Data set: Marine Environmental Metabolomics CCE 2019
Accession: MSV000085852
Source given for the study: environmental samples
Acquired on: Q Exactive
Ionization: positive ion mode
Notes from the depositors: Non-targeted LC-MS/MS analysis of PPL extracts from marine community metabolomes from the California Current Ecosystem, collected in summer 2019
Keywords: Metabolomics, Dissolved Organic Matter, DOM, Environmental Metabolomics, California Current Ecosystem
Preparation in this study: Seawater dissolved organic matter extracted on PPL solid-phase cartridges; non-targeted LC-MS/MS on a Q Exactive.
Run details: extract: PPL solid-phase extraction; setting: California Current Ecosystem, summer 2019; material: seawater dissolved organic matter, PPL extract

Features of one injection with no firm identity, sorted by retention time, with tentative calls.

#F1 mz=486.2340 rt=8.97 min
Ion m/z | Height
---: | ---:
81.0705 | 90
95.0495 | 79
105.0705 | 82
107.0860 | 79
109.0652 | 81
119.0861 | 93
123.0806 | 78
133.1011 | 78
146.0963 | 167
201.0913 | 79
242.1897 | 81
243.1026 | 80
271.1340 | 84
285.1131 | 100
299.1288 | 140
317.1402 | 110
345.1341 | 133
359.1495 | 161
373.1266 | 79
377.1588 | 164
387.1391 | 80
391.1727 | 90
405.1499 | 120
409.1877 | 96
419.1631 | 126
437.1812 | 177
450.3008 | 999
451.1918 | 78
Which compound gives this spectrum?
Ion formula C23H36NO10+; adduct and structure open. This scan alone may not settle the call.

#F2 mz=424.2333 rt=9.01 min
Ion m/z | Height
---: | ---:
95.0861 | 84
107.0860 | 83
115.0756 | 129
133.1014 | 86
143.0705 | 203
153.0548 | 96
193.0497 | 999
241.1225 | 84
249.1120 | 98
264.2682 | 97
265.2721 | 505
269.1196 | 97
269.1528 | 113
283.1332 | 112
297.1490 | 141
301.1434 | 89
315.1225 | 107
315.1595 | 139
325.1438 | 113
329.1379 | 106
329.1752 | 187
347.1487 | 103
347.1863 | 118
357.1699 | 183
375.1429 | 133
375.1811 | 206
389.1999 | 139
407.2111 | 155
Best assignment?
C22H34NO7+; most likely C22H30O7 as [M+NH4]+. No structure assigned. Estimated probability 0.86.
Peak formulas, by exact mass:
- 95.0861 C7H11+
- 107.0860 C8H11+
- 115.0756 C6H11O2+
- 133.1014 C10H13+
- 143.0705 C7H11O3+
- 153.0548 C8H9O3+
- 193.0497 C10H9O4+
- 249.1120 C14H17O4+ (loss of C8H17NO3)
- 297.1490 C19H21O3+ (loss of C3H13NO4)
- 315.1595 C19H23O4+ (loss of C3H11NO3)
- 325.1438 C20H21O4+ (loss of C2H13NO3)
- 329.1752 C20H25O4+ (loss of C2H9NO3)
- 347.1487 C19H23O6+ (loss of C3H11NO)
- 347.1863 C20H27O5+ (loss of C2H7NO2)
- 357.1699 C21H25O5+ (loss of CH9NO2)
- 375.1811 C21H27O6+ (loss of CH7NO)

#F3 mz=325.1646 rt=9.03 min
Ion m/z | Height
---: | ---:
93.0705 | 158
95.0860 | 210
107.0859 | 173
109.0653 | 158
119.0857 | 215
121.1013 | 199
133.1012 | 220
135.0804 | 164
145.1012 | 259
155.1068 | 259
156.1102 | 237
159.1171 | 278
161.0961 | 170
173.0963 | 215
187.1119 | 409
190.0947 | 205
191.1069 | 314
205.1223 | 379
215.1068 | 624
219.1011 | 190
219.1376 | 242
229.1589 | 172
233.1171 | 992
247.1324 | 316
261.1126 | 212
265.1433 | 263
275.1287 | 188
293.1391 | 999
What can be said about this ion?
C17H25O6+; most likely C17H24O6 as [M+H]+. No structure assigned. Estimated probability 0.87.
Peak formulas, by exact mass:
- 93.0705 C7H9+
- 95.0860 C7H11+
- 107.0859 C8H11+
- 109.0653 C7H9O+
- 119.0857 C9H11+
- 121.1013 C9H13+
- 133.1012 C10H13+ (loss of C7H12O6)
- 135.0804 C9H11O+ (loss of C8H14O5)
- 145.1012 C11H13+ (loss of C6H12O6)
- 155.1068 C9H15O2+ (loss of C8H10O4)
- 159.1171 C12H15+ (loss of C5H10O6)
- 161.0961 C11H13O+ (loss of C6H12O5)
- 173.0963 C12H13O+ (loss of C5H12O5)
- 187.1119 C13H15O+ (loss of C4H10O5)
- 191.1069 C12H15O2+ (loss of C5H10O4)
- 205.1223 C13H17O2+ (loss of C4H8O4)
- 215.1068 C14H15O2+ (loss of C3H10O4)
- 229.1589 C16H21O+ (loss of CH4O5)
- 233.1171 C14H17O3+ (loss of C3H8O3)
- 261.1126 C15H17O4+ (loss of C2H8O2)
- 265.1433 C15H21O4+ (loss of C2H4O2)
- 275.1287 C16H19O4+ (loss of CH6O2)
- 293.1391 C16H21O5+ (loss of CH4O)

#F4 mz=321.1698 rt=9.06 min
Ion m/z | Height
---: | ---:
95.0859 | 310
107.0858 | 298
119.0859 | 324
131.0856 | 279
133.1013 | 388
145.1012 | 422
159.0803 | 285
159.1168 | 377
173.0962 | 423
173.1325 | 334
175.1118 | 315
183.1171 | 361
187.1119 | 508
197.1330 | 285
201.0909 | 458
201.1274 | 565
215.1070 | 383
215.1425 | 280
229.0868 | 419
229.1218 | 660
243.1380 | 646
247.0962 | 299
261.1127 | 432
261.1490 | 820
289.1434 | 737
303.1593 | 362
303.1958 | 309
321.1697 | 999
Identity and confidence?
C18H25O5+; most likely C18H24O5 as [M+H]+. No structure assigned. Estimated probability 0.84.
Peak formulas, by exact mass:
- 95.0859 C7H11+
- 107.0858 C8H11+
- 119.0859 C9H11+
- 131.0856 C10H11+ (loss of C8H14O5)
- 133.1013 C10H13+ (loss of C8H12O5)
- 145.1012 C11H13+ (loss of C7H12O5)
- 159.0803 C11H11O+ (loss of C7H14O4)
- 159.1168 C12H15+ (loss of C6H10O5)
- 173.0962 C12H13O+ (loss of C6H12O4)
- 173.1325 C13H17+ (loss of C5H8O5)
- 175.1118 C12H15O+ (loss of C6H10O4)
- 183.1171 C14H15+ (loss of C4H10O5)
- 187.1119 C13H15O+ (loss of C5H10O4)
- 197.1330 C15H17+ (loss of C3H8O5)
- 201.0909 C13H13O2+ (loss of C5H12O3)
- 201.1274 C14H17O+ (loss of C4H8O4)
- 215.1070 C14H15O2+ (loss of C4H10O3)
- 243.1380 C16H19O2+ (loss of C2H6O3)
- 247.0962 C14H15O4+ (loss of C4H10O)
- 261.1127 C15H17O4+ (loss of C3H8O)
- 261.1490 C16H21O3+ (loss of C2H4O2)
- 289.1434 C17H21O4+ (loss of CH4O)
- 303.1593 C18H23O4+ (loss of H2O)
- 321.1697 precursor

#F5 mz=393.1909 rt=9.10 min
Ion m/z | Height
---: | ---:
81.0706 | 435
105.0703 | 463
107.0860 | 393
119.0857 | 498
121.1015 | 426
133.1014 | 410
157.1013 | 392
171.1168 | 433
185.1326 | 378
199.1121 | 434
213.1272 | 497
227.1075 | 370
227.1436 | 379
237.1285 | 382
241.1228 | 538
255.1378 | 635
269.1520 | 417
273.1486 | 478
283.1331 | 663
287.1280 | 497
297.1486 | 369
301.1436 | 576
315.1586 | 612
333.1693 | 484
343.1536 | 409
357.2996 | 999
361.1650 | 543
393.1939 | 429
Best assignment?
C21H29O7+; most likely C21H28O7 as [M+H]+. No structure assigned. Estimated probability 0.82.
Peak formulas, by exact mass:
- 81.0706 C6H9+
- 105.0703 C8H9+
- 107.0860 C8H11+
- 119.0857 C9H11+
- 121.1015 C9H13+
- 133.1014 C10H13+
- 157.1013 C12H13+
- 171.1168 C13H15+
- 185.1326 C14H17+
- 199.1121 C14H15O+ (loss of C7H14O6)
- 213.1272 C15H17O+ (loss of C6H12O6)
- 227.1075 C15H15O2+ (loss of C6H14O5)
- 227.1436 C16H19O+ (loss of C5H10O6)
- 241.1228 C16H17O2+ (loss of C5H12O5)
- 255.1378 C17H19O2+ (loss of C4H10O5)
- 273.1486 C17H21O3+ (loss of C4H8O4)
- 283.1331 C18H19O3+ (loss of C3H10O4)
- 287.1280 C17H19O4+ (loss of C4H10O3)
- 297.1486 C19H21O3+ (loss of C2H8O4)
- 301.1436 C18H21O4+ (loss of C3H8O3)
- 333.1693 C19H25O5+ (loss of C2H4O2)
- 343.1536 C20H23O5+ (loss of CH6O2)
- 361.1650 C20H25O6+ (loss of CH4O)
- 393.1939 precursor

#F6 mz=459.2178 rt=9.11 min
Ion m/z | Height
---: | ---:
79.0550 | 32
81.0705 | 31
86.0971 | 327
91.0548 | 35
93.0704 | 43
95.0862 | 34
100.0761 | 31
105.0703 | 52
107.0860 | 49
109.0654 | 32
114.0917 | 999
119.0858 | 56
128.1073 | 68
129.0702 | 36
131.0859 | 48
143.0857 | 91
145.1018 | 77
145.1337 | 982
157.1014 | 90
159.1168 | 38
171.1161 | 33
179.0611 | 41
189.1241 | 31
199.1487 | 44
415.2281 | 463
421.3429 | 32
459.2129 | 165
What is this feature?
Best ion formula, uncertain: C23H37Cl2N2O3+. Estimated probability 0.65.
Peak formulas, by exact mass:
- 86.0971 C5H12N+
- 93.0704 C7H9+
- 105.0703 C8H9+
- 107.0860 C8H11+
- 114.0917 C6H12NO+
- 119.0858 C9H11+
- 128.1073 C7H14NO+
- 131.0859 C10H11+
- 143.0857 C11H11+
- 145.1018 C11H13+
- 145.1337 C7H17N2O+
- 157.1014 C12H13+
- 199.1487 C15H19+
- 415.2281 C22H37Cl2N2O+ (loss of CO2)

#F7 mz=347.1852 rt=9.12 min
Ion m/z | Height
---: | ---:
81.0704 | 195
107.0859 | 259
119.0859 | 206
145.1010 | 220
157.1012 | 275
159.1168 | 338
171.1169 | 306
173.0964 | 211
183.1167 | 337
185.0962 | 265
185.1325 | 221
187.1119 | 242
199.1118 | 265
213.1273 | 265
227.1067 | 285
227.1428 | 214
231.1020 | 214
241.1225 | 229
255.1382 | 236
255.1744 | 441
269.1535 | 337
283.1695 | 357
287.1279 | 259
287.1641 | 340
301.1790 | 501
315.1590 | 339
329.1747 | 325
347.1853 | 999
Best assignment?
C20H27O5+; most likely C20H26O5 as [M+H]+. No structure assigned. Estimated probability 0.87.
Peak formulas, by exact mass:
- 81.0704 C6H9+
- 107.0859 C8H11+
- 119.0859 C9H11+
- 145.1010 C11H13+
- 157.1012 C12H13+ (loss of C8H14O5)
- 159.1168 C12H15+ (loss of C8H12O5)
- 171.1169 C13H15+ (loss of C7H12O5)
- 173.0964 C12H13O+ (loss of C8H14O4)
- 183.1167 C14H15+ (loss of C6H12O5)
- 185.0962 C13H13O+ (loss of C7H14O4)
- 185.1325 C14H17+ (loss of C6H10O5)
- 187.1119 C13H15O+ (loss of C7H12O4)
- 199.1118 C14H15O+ (loss of C6H12O4)
- 213.1273 C15H17O+ (loss of C5H10O4)
- 227.1067 C15H15O2+ (loss of C5H12O3)
- 227.1428 C16H19O+ (loss of C4H8O4)
- 231.1020 C14H15O3+ (loss of C6H12O2)
- 241.1225 C16H17O2+ (loss of C4H10O3)
- 255.1382 C17H19O2+ (loss of C3H8O3)
- 255.1744 C18H23O+ (loss of C2H4O4)
- 269.1535 C18H21O2+ (loss of C2H6O3)
- 283.1695 C19H23O2+ (loss of CH2O2 + H2O)
- 287.1279 C17H19O4+ (loss of C3H8O)
- 287.1641 C18H23O3+ (loss of C2H4O2)
- 315.1590 C19H23O4+ (loss of CH4O)
- 329.1747 C20H25O4+ (loss of H2O)
- 347.1853 precursor

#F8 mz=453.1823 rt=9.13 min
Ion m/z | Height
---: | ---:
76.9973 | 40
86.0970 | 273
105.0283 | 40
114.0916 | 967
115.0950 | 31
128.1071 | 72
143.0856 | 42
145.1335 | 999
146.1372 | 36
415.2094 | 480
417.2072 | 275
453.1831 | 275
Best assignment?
Neutral losses: HCl to 417.2072. By mass alone: 128.1071 C7H14NO+, 114.0916 C6H12NO+, 86.0970 C5H12N+. Possible markers: 86.0970 (leucine or isoleucine immonium).

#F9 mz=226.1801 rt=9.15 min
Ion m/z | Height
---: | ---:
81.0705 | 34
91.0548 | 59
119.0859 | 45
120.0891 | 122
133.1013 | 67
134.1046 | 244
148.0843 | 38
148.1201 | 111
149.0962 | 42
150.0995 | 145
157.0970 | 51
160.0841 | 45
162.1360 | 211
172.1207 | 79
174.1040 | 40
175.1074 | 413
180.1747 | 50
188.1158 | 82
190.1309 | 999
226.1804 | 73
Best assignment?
Ion formula C13H24NO2+; adduct and structure open. This scan alone may not settle the call. Some main peaks are unassigned, so the spectrum may be mixed.

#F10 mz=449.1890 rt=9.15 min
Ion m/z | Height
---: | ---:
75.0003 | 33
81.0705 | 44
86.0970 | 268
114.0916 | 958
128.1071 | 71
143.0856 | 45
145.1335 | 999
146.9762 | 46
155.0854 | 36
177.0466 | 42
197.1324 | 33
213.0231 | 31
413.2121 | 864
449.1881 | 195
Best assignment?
By mass alone: 128.1071 C7H14NO+, 114.0916 C6H12NO+, 86.0970 C5H12N+. Possible markers: 86.0970 (leucine or isoleucine immonium).

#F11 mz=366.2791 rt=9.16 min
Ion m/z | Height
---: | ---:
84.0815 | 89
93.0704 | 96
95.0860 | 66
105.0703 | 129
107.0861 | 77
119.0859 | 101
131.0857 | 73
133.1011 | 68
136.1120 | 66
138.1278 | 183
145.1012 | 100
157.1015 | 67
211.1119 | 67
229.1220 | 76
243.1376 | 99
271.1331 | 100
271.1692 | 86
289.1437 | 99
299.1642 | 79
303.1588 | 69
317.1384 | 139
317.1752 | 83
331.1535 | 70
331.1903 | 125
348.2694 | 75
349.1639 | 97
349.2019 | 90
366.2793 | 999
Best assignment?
Best ion formula, uncertain: C25H36NO+. Estimated probability 0.78.
Peak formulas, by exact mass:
- 84.0815 C5H10N+
- 93.0704 C7H9+
- 95.0860 C7H11+
- 105.0703 C8H9+
- 107.0861 C8H11+
- 119.0859 C9H11+
- 131.0857 C10H11+
- 133.1011 C10H13+
- 136.1120 C9H14N+
- 138.1278 C9H16N+
- 145.1012 C11H13+
- 157.1015 C12H13+
- 211.1119 C15H15O+ (loss of C10H21N)
- 348.2694 C25H34N+ (loss of H2O)
- 366.2793 precursor

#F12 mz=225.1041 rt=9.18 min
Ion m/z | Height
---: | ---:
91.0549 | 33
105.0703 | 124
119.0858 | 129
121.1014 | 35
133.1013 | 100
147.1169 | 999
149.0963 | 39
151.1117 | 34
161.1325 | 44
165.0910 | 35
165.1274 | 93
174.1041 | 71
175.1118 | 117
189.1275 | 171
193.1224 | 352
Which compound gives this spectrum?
Best ion formula, uncertain: C13H18ClO+. Estimated probability 0.64.
Peak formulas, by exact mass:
- 105.0703 C8H9+ (loss of C5H9ClO)
- 119.0858 C9H11+ (loss of C4H7ClO)
- 133.1013 C10H13+ (loss of C3H5ClO)
- 147.1169 C11H15+ (loss of C2H3ClO)
- 161.1325 C12H17+ (loss of CHClO)
- 165.1274 C11H17O+ (loss of C2HCl)
- 175.1118 C12H15O+ (loss of CH3Cl)
- 189.1275 C13H17O+ (loss of HCl)

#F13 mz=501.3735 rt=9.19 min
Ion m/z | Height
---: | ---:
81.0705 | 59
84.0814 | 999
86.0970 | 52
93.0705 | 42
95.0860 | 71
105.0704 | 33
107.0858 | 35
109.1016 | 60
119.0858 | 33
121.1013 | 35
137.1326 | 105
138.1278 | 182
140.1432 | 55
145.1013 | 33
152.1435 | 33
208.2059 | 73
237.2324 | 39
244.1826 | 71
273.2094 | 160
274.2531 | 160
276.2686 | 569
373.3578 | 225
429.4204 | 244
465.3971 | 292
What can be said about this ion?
Neutral losses: HCl to 465.3971. By mass alone: 140.1432 C9H18N+, 138.1278 C9H16N+, 137.1326 C10H17+, 109.1016 C8H13+, 95.0860 C7H11+, 86.0970 C5H12N+, 84.0814 C5H10N+, 81.0705 C6H9+. Possible markers: 84.0814 (lysine or pipecolate immonium).

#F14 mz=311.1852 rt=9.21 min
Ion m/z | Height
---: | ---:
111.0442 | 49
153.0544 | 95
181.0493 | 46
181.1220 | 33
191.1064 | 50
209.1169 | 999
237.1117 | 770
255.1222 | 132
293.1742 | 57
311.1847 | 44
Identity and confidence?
C17H27O5+; most likely C17H26O5 as [M+H]+. No structure assigned. Estimated probability 0.83.
Peak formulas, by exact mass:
- 111.0442 C6H7O2+
- 153.0544 C8H9O3+ (loss of C9H18O2)
- 181.0493 C9H9O4+ (loss of C8H18O)
- 191.1064 C12H15O2+ (loss of C5H12O3)
- 209.1169 C12H17O3+ (loss of C5H10O2)
- 311.1847 precursor

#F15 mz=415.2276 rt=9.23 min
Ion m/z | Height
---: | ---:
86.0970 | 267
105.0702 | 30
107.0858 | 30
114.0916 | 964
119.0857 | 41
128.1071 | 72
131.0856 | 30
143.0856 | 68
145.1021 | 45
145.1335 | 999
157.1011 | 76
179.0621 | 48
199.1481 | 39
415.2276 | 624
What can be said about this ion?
By mass alone: 157.1011 C12H13+, 143.0856 C11H11+, 128.1071 C7H14NO+, 114.0916 C6H12NO+, 86.0970 C5H12N+. Possible markers: 86.0970 (leucine or isoleucine immonium).

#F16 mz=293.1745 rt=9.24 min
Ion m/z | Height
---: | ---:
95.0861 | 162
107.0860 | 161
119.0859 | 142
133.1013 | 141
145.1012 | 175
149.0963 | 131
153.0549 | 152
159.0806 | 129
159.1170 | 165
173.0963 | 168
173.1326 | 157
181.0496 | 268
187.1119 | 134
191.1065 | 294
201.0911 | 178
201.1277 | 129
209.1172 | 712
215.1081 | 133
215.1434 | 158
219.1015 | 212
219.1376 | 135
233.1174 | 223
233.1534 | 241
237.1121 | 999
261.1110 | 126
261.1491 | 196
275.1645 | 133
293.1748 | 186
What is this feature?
Ion formula C17H25O4+; adduct and structure open. This scan alone may not settle the call. Estimated probability 0.94.
Peak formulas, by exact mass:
- 95.0861 C7H11+ (loss of C10H14O4)
- 107.0860 C8H11+ (loss of C9H14O4)
- 119.0859 C9H11+ (loss of C8H14O4)
- 133.1013 C10H13+ (loss of C7H12O4)
- 145.1012 C11H13+ (loss of C6H12O4)
- 149.0963 C10H13O+ (loss of C7H12O3)
- 153.0549 C8H9O3+ (loss of C9H16O)
- 159.0806 C11H11O+ (loss of C6H14O3)
- 159.1170 C12H15+ (loss of C5H10O4)
- 173.0963 C12H13O+ (loss of C5H12O3)
- 173.1326 C13H17+ (loss of C4H8O4)
- 181.0496 C9H9O4+ (loss of C8H16)
- 187.1119 C13H15O+ (loss of C4H10O3)
- 191.1065 C12H15O2+ (loss of C5H10O2)
- 201.1277 C14H17O+ (loss of C3H8O3)
- 209.1172 C12H17O3+ (loss of C5H8O)
- 215.1081 C14H15O2+ (loss of C3H10O2)
- 215.1434 C15H19O+ (loss of C2H6O3)
- 219.1015 C13H15O3+ (loss of C4H10O)
- 233.1174 C14H17O3+ (loss of C3H8O)
- 233.1534 C15H21O2+ (loss of C2H4O2)
- 237.1121 C13H17O4+ (loss of C4H8)
- 261.1491 C16H21O3+ (loss of CH4O)
- 275.1645 C17H23O3+ (loss of H2O)
- 293.1748 precursor

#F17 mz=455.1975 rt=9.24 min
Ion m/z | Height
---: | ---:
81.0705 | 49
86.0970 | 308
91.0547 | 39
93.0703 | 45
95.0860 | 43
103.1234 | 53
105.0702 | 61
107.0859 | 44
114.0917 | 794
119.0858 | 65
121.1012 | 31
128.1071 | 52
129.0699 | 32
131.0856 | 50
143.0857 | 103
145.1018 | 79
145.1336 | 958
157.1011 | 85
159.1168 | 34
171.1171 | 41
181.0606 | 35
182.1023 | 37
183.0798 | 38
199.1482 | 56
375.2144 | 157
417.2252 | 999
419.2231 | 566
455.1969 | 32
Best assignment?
Neutral losses: HCl to 419.2231. By mass alone: 157.1011 C12H13+, 145.1018 C11H13+, 143.0857 C11H11+, 128.1071 C7H14NO+, 119.0858 C9H11+, 114.0917 C6H12NO+, 105.0702 C8H9+, 103.1234 C5H15N2+, 86.0970 C5H12N+. Possible markers: 86.0970 (leucine or isoleucine immonium).

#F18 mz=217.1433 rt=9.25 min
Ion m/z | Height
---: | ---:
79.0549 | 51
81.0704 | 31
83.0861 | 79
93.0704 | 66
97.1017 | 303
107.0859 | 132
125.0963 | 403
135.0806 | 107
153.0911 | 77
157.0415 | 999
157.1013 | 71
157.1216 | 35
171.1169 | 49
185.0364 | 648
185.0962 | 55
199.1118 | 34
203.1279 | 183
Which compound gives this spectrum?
Ion formula C11H21O4+; adduct and structure open. Some main peaks are unassigned, so the spectrum may be mixed.

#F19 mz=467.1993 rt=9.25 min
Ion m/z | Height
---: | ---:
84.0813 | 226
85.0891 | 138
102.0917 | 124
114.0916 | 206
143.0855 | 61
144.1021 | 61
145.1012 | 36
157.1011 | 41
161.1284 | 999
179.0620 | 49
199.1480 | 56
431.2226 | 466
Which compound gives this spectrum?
Neutral losses: HCl to 431.2226. By mass alone: 144.1021 C7H14NO2+, 143.0855 C11H11+, 114.0916 C6H12NO+, 102.0917 C5H12NO+, 84.0813 C5H10N+. Possible markers: 84.0813 (lysine or pipecolate immonium).
